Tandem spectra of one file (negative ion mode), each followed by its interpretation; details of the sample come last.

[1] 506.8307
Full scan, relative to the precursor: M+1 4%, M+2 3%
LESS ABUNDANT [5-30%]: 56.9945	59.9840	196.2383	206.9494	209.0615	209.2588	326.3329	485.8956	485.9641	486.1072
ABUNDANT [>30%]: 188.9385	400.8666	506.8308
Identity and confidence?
Likely inorganic or metal-containing ion. Confidence 0.80. Elutes at 24.8 min.

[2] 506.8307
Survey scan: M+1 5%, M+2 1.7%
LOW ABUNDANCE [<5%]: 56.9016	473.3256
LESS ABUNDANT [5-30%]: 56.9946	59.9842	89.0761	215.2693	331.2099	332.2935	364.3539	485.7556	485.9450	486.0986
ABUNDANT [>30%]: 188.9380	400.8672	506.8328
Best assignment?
Likely inorganic or metal-containing ion. Confidence 0.80. Elutes at 24.8 min.

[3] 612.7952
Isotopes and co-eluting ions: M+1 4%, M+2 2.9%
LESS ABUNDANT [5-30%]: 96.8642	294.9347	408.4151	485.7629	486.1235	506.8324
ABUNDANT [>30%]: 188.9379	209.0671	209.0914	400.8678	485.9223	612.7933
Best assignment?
Likely inorganic or metal-containing ion. A better scan would help confirm this. Confidence 0.78. Elutes at 24.8 min.

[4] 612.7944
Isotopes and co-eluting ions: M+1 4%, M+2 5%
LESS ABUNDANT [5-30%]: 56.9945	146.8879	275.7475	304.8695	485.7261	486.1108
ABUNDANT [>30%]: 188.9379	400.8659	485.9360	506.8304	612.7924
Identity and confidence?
Likely inorganic or metal-containing ion. Confidence 0.65. Elutes at 24.9 min.

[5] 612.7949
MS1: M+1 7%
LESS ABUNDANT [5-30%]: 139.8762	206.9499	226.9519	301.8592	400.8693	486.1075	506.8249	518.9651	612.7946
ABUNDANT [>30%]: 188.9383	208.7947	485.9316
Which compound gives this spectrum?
Likely inorganic or metal-containing ion. Confidence 0.65. Elutes at 24.9 min.

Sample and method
Organism or sample type: Homo sapiens
MS platform: Thermo Q Exactive HF hybrid Orbitrap
Preparation in this study: Lipid extraction (Vorkas method), dried and resolubilized in isopropanol:acetonitrile:water; UPLC-MS/MS on CSH-C18 column, Q Exactive HF, polarity switching, data-dependent Top 10; LipidBlast search.
Sample: material: cultured PDAC cells; treatment: DON (6-diazo-5-oxo-L-norleucine); chromatography: HILIC; WatersTM CSH-C18 (2.1 x100 mm, 1.7 μm)
Data set: Targeting Pancreatic Cancer Metabolic Dependencies through Glutamine Antagonism (Lipidomics-human)
Accession: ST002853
